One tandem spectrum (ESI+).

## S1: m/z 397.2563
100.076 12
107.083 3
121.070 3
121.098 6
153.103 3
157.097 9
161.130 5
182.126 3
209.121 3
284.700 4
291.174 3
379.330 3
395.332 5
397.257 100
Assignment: Fragments with one fitting formula: 153.103 C8H13N2O+, 100.076 C5H10NO+. Retention 5.5 min.

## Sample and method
Sample origin: Homo sapiens
MS platform: maXis
Run details: extract: 90% ethanol-water; material: feces (swab extract)
Title: AMG Veg 500 09222016
